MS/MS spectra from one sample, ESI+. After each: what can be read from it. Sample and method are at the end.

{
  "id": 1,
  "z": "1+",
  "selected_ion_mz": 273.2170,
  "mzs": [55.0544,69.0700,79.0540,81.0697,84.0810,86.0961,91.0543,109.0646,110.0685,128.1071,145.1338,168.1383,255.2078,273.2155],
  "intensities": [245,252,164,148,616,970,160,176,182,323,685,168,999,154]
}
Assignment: Small ions: 168.1383 C10H18NO+, 145.1338 C7H17N2O+, 128.1071 C7H14NO+, 109.0646 C7H9O+, 86.0961 C5H12N+, 84.0810 C5H10N+, 81.0697 C6H9+, 79.0540 C6H7+, 69.0700 C5H9+, 55.0544 C4H7+. Possible markers: 86.0961 (leucine or isoleucine immonium), 84.0810 (lysine or pipecolate immonium). RT = 4.5 min

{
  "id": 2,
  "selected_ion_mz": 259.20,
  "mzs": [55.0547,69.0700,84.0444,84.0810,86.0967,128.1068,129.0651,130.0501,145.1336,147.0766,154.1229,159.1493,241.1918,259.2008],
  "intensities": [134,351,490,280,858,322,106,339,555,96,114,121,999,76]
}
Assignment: Small ions: 159.1493 C8H19N2O+, 154.1229 C9H16NO+, 147.0766 C5H11N2O3+, 145.1336 C7H17N2O+, 130.0501 C5H8NO3+, 128.1068 C7H14NO+, 86.0967 C5H12N+, 84.0810 C5H10N+, 84.0444 C4H6NO+, 69.0700 C5H9+, 55.0547 C4H7+. Possible markers: 86.0967 (leucine or isoleucine immonium), 84.0810 (lysine or pipecolate immonium), 84.0444 (glutamate or glutamine fragment). RT = 4.5 min

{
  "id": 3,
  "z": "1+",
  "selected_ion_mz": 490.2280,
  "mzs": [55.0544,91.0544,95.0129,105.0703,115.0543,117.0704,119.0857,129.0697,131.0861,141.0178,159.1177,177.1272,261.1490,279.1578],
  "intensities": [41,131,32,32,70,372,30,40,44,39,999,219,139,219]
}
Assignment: Small ions: 117.0704 C9H9+, 115.0543 C9H7+, 91.0544 C7H7+. RT = 4.5 min

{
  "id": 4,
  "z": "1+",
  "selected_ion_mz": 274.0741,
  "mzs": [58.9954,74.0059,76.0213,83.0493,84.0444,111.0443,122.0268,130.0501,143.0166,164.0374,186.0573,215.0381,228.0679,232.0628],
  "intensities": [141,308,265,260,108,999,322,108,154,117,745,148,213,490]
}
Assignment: Small ions: 130.0501 C5H8NO3+, 111.0443 C6H7O2+, 84.0444 C4H6NO+, 83.0493 C5H7O+. RT = 4.6 min

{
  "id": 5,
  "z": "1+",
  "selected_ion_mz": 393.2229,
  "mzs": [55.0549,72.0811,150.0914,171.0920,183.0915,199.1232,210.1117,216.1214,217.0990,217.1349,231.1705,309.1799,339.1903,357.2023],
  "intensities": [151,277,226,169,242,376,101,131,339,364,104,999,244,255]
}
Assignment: Small ions: 171.0920 C11H11N2+, 150.0914 C9H12NO+, 72.0811 C4H10N+. RT = 4.6 min

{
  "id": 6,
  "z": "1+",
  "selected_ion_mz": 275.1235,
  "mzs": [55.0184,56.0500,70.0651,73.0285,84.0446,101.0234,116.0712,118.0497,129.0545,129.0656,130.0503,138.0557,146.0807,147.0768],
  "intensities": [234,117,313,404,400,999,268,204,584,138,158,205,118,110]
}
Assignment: Small ions: 147.0768 C5H11N2O3+, 146.0807 C6H12NO3+, 130.0503 C5H8NO3+, 129.0656 C5H9N2O2+, 129.0545 C6H9O3+, 118.0497 C4H8NO3+, 101.0234 C4H5O3+, 84.0446 C4H6NO+, 73.0285 C3H5O2+, 70.0651 C4H8N+, 56.0500 C3H6N+. Possible markers: 84.0446 (glutamate or glutamine fragment), 70.0651 (proline immonium). RT = 4.6 min

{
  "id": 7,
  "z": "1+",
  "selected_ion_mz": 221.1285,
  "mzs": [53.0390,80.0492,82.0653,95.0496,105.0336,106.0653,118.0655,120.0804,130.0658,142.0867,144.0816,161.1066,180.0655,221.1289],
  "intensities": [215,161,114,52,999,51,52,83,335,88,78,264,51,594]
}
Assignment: Small ions: 142.0867 C7H12NO2+, 120.0804 C8H10N+, 118.0655 C8H8N+, 106.0653 C7H8N+, 95.0496 C6H7O+, 82.0653 C5H8N+, 80.0492 C5H6N+, 53.0390 C4H5+. RT = 4.6 min

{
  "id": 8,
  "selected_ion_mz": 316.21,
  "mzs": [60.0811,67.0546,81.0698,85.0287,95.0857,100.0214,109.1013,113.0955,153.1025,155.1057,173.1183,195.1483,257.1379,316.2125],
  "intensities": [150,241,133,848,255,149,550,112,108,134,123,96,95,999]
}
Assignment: Small ions: 153.1025 C8H13N2O+, 109.1013 C8H13+, 95.0857 C7H11+, 85.0287 C4H5O2+, 81.0698 C6H9+, 67.0546 C5H7+, 60.0811 C3H10N+. Possible markers: 85.0287 (the acylcarnitine marker). RT = 4.6 min

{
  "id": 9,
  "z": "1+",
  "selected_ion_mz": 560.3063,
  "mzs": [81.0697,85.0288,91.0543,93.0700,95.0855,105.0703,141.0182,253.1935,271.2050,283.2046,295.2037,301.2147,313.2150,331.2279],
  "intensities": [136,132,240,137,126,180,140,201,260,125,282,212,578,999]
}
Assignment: Small ions: 141.0182 C6H5O4+, 105.0703 C8H9+, 95.0855 C7H11+, 93.0700 C7H9+, 91.0543 C7H7+, 85.0288 C4H5O2+, 81.0697 C6H9+. Possible markers: 91.0543 (benzyl or tropylium). RT = 4.6 min

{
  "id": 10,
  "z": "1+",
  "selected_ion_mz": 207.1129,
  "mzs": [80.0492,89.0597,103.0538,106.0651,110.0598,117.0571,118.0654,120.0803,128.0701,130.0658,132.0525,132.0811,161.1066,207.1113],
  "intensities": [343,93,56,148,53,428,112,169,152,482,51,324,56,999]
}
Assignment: Small ions: 132.0811 C9H10N+, 128.0701 C6H10NO2+, 120.0803 C8H10N+, 118.0654 C8H8N+, 110.0598 C6H8NO+, 106.0651 C7H8N+, 103.0538 C8H7+, 89.0597 C4H9O2+, 80.0492 C5H6N+. Possible markers: 120.0803 (phenylalanine immonium), 89.0597 (polyethylene glycol unit). RT = 4.7 min

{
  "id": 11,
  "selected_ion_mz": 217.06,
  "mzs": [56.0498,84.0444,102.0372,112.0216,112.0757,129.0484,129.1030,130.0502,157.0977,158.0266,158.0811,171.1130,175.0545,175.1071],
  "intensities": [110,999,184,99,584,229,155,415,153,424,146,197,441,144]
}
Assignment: Small ions: 84.0444 C4H6NO+, 56.0498 C3H6N+. Possible markers: 84.0444 (glutamate or glutamine fragment). RT = 4.8 min

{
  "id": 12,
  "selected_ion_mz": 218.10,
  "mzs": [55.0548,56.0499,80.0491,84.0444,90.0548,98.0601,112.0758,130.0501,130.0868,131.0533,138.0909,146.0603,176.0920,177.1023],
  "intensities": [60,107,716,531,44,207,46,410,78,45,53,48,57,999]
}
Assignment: Small ions: 138.0909 C8H12NO+, 80.0491 C5H6N+, 56.0499 C3H6N+. RT = 4.9 min

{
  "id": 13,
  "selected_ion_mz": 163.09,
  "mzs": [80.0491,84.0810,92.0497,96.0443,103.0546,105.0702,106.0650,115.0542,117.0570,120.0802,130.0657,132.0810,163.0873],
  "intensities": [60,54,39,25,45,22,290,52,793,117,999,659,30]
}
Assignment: Small ions: 84.0810 C5H10N+. RT = 5.0 min

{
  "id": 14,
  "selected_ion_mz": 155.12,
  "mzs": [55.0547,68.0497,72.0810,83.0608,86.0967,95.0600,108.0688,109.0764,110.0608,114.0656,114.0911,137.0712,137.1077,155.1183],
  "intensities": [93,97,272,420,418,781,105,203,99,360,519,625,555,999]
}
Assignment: Small ions: 137.1077 C8H13N2+, 109.0764 C6H9N2+, 86.0967 C5H12N+, 83.0608 C4H7N2+, 72.0810 C4H10N+, 68.0497 C4H6N+, 55.0547 C4H7+. Possible markers: 86.0967 (leucine or isoleucine immonium). RT = 5.1 min

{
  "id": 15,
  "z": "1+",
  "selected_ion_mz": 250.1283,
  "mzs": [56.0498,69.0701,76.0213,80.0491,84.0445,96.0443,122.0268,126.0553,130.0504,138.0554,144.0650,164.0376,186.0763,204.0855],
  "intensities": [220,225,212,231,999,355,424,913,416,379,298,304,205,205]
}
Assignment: Small ions: 130.0504 C5H8NO3+, 84.0445 C4H6NO+, 69.0701 C5H9+, 56.0498 C3H6N+. Possible markers: 84.0445 (glutamate or glutamine fragment). RT = 5.1 min

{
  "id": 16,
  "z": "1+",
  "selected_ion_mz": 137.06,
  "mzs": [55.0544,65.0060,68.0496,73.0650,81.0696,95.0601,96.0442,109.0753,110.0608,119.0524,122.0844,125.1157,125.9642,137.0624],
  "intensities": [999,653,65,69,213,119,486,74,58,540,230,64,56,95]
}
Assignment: Small ions: 96.0442 C5H6NO+, 95.0601 C5H7N2+, 81.0696 C6H9+, 73.0650 C4H9O+, 68.0496 C4H6N+, 55.0544 C4H7+. RT = 5.1 min

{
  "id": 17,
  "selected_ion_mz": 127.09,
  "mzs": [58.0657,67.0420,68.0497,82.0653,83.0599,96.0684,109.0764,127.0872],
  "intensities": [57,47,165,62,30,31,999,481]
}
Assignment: Unknown. RT = 5.2 min

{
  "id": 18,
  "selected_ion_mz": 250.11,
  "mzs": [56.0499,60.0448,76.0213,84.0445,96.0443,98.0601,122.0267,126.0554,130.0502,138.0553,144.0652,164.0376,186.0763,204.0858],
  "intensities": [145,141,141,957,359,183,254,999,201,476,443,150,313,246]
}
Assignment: Small ions: 144.0652 C6H10NO3+, 130.0502 C5H8NO3+, 98.0601 C5H8NO+, 84.0445 C4H6NO+, 60.0448 C2H6NO+, 56.0499 C3H6N+. Possible markers: 84.0445 (glutamate or glutamine fragment). RT = 5.3 min

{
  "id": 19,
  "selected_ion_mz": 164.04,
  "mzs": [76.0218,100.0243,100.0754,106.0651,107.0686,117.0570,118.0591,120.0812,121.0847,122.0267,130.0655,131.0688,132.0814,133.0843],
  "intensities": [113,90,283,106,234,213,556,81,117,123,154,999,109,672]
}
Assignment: No confident match or formula. RT = 5.3 min

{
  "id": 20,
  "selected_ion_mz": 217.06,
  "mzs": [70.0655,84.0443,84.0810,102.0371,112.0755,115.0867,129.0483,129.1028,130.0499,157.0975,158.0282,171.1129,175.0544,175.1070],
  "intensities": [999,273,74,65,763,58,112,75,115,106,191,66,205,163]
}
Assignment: Small ions: 84.0443 C4H6NO+, 70.0655 C4H8N+. Possible markers: 84.0443 (glutamate or glutamine fragment), 70.0655 (proline immonium). RT = 5.3 min

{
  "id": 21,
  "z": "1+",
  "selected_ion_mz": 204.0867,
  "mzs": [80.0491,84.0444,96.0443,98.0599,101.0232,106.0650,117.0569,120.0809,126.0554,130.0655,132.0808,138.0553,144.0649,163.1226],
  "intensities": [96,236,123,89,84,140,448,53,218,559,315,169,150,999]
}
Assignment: Small ions: 138.0553 C7H8NO2+, 126.0554 C6H8NO2+, 101.0232 C4H5O3+, 98.0599 C5H8NO+, 96.0443 C5H6NO+, 84.0444 C4H6NO+, 80.0491 C5H6N+. Possible markers: 84.0444 (glutamate or glutamine fragment). RT = 5.4 min

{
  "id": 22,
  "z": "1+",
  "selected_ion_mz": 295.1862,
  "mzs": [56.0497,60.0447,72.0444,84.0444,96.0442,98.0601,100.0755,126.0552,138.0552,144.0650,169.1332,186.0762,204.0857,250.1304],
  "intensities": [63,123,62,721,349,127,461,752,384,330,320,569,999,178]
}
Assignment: Small ions: 100.0755 C5H10NO+, 84.0444 C4H6NO+, 72.0444 C3H6NO+, 60.0447 C2H6NO+, 56.0497 C3H6N+. Possible markers: 84.0444 (glutamate or glutamine fragment). RT = 5.5 min

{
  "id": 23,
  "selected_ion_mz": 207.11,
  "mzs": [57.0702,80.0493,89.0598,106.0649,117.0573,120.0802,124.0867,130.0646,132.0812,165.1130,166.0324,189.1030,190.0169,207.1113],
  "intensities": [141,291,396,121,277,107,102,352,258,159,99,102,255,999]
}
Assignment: Small ions: 165.1130 C8H13N4+, 132.0812 C9H10N+, 89.0598 C4H9O2+, 80.0493 C5H6N+, 57.0702 C4H9+. Possible markers: 89.0598 (polyethylene glycol unit). RT = 5.5 min

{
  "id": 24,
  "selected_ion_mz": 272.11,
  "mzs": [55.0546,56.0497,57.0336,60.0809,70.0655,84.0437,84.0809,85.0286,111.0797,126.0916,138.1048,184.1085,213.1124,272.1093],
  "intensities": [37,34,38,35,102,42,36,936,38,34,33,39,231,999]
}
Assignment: Small ions: 85.0286 C4H5O2+, 70.0655 C4H8N+. Possible markers: 85.0286 (the acylcarnitine marker). RT = 5.5 min

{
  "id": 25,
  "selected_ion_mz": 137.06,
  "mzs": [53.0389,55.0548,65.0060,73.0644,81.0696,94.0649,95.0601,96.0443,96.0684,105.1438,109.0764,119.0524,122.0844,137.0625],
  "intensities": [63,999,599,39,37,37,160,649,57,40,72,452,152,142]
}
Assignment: Small ions: 96.0443 C5H6NO+, 95.0601 C5H7N2+, 55.0548 C4H7+, 53.0389 C4H5+. RT = 5.7 min

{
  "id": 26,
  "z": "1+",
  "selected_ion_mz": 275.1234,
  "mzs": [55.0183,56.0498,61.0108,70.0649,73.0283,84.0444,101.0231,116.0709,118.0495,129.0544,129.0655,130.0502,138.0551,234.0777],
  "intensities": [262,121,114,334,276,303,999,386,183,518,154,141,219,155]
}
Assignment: Small ions: 138.0551 C7H8NO2+, 130.0502 C5H8NO3+, 129.0655 C5H9N2O2+, 129.0544 C6H9O3+, 118.0495 C4H8NO3+, 116.0709 C5H10NO2+, 101.0231 C4H5O3+, 84.0444 C4H6NO+, 73.0283 C3H5O2+, 70.0649 C4H8N+, 56.0498 C3H6N+, 55.0183 C3H3O+. Possible markers: 84.0444 (glutamate or glutamine fragment), 70.0649 (proline immonium). RT = 5.7 min

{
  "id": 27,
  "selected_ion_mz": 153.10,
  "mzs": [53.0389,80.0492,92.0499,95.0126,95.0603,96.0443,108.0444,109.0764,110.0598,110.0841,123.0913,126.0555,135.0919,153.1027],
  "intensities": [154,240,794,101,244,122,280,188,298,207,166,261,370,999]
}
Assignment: Small ions: 123.0913 C7H11N2+, 110.0598 C6H8NO+, 109.0764 C6H9N2+, 95.0603 C5H7N2+, 80.0492 C5H6N+. RT = 5.7 min

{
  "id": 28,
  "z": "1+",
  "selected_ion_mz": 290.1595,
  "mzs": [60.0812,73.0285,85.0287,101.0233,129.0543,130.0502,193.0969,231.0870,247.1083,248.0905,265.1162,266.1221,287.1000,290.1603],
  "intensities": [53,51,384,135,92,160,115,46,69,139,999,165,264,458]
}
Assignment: Small ions: 130.0502 C5H8NO3+, 129.0543 C6H9O3+, 101.0233 C4H5O3+, 85.0287 C4H5O2+, 73.0285 C3H5O2+, 60.0812 C3H10N+. Possible markers: 85.0287 (the acylcarnitine marker). RT = 5.8 min

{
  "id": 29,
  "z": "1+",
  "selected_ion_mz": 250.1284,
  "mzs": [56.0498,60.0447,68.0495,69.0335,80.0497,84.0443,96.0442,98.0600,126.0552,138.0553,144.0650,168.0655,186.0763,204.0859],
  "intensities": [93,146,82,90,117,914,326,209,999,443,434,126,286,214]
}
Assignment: Small ions: 98.0600 C5H8NO+, 84.0443 C4H6NO+, 69.0335 C4H5O+, 68.0495 C4H6N+, 60.0447 C2H6NO+, 56.0498 C3H6N+. Possible markers: 84.0443 (glutamate or glutamine fragment). RT = 5.9 min

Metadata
Organism: Homo sapiens
Instrument: Q Exactive
Preparation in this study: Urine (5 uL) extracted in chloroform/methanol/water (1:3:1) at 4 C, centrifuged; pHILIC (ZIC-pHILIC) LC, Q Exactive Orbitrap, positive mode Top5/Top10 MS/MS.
Smoking: Smoker
Extract: chloroform/methanol/water (1:3:1)
Method: pHILIC, Q Exactive, positive mode MS/MS
Clinical group: resistant hypertension patients
Material: urine
Dataset: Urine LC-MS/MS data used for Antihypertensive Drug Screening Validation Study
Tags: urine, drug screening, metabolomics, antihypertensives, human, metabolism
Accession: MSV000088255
